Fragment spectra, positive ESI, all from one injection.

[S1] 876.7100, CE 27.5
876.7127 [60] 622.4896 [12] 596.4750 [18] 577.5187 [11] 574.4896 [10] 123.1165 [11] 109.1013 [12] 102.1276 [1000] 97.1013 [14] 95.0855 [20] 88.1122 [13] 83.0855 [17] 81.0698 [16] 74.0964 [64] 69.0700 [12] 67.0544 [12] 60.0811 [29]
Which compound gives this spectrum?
Fragments with one fitting formula: 102.1276 C6H16N+, 74.0964 C4H12N+. The spectrum may be mixed. Observed at 23.6 min.

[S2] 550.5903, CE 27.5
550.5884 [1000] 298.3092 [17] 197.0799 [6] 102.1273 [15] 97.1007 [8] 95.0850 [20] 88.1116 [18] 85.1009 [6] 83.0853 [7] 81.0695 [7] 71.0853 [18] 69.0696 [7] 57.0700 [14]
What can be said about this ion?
Best ion formula, uncertain: C37H76NO+. This spectrum alone may not be enough to confirm it. Estimated probability 0.63. Observed at 23.7 min.
Peak formulas, by exact mass: 57.0700 = C4H9+; 69.0696 = C5H9+; 71.0853 = C5H11+; 81.0695 = C6H9+; 83.0853 = C6H11+; 85.1009 = C6H13+; 88.1116 = C5H14N+; 95.0850 = C7H11+; 97.1007 = C7H13+; 102.1273 = C6H16N+; 298.3092 = C19H40NO+; 550.5884 = precursor

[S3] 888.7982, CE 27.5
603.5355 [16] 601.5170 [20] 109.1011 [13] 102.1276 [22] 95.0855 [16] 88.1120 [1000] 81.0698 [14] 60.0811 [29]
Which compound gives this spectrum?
Best ion formula, uncertain: C56H106NO6+. Class: Glycerolipids. Estimated probability 0.83. Observed at 23.6 min.

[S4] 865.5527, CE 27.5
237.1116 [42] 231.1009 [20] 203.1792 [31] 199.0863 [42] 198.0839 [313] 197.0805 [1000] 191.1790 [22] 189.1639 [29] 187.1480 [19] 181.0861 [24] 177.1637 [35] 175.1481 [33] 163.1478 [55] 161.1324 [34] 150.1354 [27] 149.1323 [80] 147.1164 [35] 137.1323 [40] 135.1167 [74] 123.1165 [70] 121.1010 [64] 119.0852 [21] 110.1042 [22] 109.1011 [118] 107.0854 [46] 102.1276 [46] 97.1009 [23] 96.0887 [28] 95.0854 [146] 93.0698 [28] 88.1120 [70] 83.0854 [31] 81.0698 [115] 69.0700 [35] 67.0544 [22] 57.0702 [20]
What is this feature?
Fragments with one fitting formula: 163.1478 C12H19+, 149.1323 C11H17+, 135.1167 C10H15+, 123.1165 C9H15+, 121.1010 C9H13+, 109.1011 C8H13+, 95.0854 C7H11+, 88.1120 C5H14N+, 81.0698 C6H9+. The spectrum may be mixed. Observed at 23.7 min.

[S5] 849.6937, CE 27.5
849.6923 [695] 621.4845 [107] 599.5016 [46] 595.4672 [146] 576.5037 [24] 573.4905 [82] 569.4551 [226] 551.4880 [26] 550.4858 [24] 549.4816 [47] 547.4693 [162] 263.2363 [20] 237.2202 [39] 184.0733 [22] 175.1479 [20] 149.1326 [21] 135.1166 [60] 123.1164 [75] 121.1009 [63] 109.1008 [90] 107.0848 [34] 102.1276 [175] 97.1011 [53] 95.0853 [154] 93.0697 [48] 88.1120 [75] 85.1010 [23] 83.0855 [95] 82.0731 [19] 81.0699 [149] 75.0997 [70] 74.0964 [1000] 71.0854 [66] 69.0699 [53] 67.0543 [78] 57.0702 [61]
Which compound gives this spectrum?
The ion is C53H94NaO6+. Observed at 23.6 min.

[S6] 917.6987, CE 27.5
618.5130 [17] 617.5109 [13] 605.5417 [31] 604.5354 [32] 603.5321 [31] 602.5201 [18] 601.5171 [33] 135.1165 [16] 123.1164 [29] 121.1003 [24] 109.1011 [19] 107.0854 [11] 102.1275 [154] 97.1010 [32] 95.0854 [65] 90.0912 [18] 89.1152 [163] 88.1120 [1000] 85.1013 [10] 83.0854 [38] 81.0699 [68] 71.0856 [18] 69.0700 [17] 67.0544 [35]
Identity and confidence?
The ion is C57H98KO6+. Another ion of the same compound would help confirm this. Much of the strong signal is not assigned to this ion. Observed at 23.7 min.

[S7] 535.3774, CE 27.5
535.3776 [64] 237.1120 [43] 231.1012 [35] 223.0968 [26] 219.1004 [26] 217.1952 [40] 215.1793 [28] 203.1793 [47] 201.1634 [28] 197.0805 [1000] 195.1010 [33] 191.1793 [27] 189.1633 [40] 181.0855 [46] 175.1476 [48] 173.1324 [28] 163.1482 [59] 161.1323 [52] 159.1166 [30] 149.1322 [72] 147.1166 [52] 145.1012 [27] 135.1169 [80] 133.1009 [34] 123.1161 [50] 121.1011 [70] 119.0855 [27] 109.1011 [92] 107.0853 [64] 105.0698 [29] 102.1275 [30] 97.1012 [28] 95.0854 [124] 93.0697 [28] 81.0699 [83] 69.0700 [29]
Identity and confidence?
Best ion formula, uncertain: C35H51O4+. Estimated probability 0.59. Observed at 23.6 min.
Peak formulas, by exact mass: 81.0699 = C6H9+; 95.0854 = C7H11+; 107.0853 = C8H11+; 109.1011 = C8H13+; 121.1011 = C9H13+; 123.1161 = C9H15+; 135.1169 = C10H15+; 147.1166 = C11H15+; 149.1322 = C11H17+; 161.1323 = C12H17+; 163.1482 = C12H19+; 175.1476 = C13H19+; 181.0855 = C10H13O3+; 189.1633 = C14H21+; 197.0805 = C10H13O4+; 203.1793 = C15H23+; 237.1120 = C13H17O4+; 535.3776 = precursor

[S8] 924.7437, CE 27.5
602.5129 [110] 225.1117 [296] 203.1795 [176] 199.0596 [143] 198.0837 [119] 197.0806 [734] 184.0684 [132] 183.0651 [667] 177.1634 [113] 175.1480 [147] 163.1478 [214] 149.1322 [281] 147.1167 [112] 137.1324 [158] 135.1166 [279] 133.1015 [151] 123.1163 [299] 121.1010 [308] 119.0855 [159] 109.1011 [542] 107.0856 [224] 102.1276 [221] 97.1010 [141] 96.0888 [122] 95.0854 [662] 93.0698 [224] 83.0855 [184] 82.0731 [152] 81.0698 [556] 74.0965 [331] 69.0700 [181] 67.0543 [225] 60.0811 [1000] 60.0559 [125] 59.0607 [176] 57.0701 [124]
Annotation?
Best ion formula, uncertain: C61H98NO5+. Another ion of the same compound would help confirm this. Estimated probability 0.70. Observed at 23.6 min.
Peak formulas, by exact mass: 57.0701 = C4H9+; 60.0811 = C3H10N+; 67.0543 = C5H7+; 69.0700 = C5H9+; 74.0965 = C4H12N+; 81.0698 = C6H9+; 83.0855 = C6H11+; 93.0698 = C7H9+; 95.0854 = C7H11+; 97.1010 = C7H13+; 102.1276 = C6H16N+; 107.0856 = C8H11+; 109.1011 = C8H13+; 119.0855 = C9H11+; 121.1010 = C9H13+; 123.1163 = C9H15+; 133.1015 = C10H13+; 135.1166 = C10H15+; 137.1324 = C10H17+; 147.1167 = C11H15+; 149.1322 = C11H17+; 163.1478 = C12H19+; 175.1480 = C13H19+; 177.1634 = C13H21+; 183.0651 = C9H11O4+; 197.0806 = C10H13O4+; 199.0596 = C9H11O5+; 203.1795 = C15H23+; 225.1117 = C12H17O4+; 602.5129 = C38H68NO4+

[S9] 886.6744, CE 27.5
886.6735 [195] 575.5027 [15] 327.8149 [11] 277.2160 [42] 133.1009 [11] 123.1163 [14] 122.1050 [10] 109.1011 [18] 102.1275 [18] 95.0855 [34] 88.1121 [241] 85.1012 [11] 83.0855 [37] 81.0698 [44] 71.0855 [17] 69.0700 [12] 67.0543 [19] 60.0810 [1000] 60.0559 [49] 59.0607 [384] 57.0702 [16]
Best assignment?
Fragments with one fitting formula: 88.1121 C5H14N+, 60.0810 C3H10N+, 59.0607 C2H7N2+. Observed at 23.6 min.

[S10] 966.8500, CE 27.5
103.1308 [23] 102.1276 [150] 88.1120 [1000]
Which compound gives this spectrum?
Best ion formula, uncertain: C62H112NO6+. This scan alone may not settle the call. Estimated probability 0.82. Observed at 23.6 min.

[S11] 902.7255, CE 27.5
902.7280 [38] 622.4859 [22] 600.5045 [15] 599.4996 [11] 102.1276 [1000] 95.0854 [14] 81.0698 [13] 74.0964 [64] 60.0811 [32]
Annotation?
Best ion formula, uncertain: C57H98NaO6+. The selected precursor is its M+1 isotope peak. The spectrum may be mixed. Observed at 23.6 min.

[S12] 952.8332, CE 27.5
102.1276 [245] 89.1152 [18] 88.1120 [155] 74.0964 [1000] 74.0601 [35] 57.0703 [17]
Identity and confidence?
Fragments with one fitting formula: 102.1276 C6H16N+, 88.1120 C5H14N+, 74.0964 C4H12N+. Observed at 23.7 min.

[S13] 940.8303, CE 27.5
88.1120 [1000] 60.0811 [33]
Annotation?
Best ion formula, uncertain: C60H110NO6+. Estimated probability 0.86. Observed at 23.7 min.

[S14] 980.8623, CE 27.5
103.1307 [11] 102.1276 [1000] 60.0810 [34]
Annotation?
Best ion formula, uncertain: C63H114NO6+. Estimated probability 0.72. Observed at 23.6 min.

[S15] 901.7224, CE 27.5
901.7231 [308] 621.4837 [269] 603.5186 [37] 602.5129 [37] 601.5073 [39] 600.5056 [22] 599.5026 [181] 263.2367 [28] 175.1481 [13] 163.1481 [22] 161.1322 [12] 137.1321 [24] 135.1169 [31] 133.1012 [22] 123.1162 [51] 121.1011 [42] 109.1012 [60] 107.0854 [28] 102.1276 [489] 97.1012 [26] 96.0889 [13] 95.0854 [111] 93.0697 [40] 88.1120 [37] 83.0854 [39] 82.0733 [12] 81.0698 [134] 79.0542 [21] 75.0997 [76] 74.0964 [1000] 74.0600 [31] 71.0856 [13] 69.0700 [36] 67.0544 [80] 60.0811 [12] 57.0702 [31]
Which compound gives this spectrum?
Best ion formula, uncertain: C57H98NaO6+. Much of the strong signal is not assigned to this ion. Observed at 23.6 min.

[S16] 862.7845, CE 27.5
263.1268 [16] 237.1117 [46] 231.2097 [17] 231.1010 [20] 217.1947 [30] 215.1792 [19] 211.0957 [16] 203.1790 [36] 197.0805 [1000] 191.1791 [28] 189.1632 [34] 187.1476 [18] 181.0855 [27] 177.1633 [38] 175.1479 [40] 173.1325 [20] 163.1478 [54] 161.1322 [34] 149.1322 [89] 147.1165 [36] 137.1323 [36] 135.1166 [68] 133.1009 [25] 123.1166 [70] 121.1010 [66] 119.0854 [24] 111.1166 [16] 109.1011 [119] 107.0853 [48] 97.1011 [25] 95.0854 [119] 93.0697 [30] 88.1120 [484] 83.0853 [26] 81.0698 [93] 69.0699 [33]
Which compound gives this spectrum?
Fragments with one fitting formula: 163.1478 C12H19+, 149.1322 C11H17+, 135.1166 C10H15+, 123.1166 C9H15+, 121.1010 C9H13+, 109.1011 C8H13+, 95.0854 C7H11+, 88.1120 C5H14N+, 81.0698 C6H9+. Observed at 23.6 min.

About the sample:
Mass spectrometer: Thermo Q Exactive Orbitrap
Method: positive mode
Run type: pooled QC
This injection: material: Heart; treatment: High Fat Diet; sample source: Heart
Data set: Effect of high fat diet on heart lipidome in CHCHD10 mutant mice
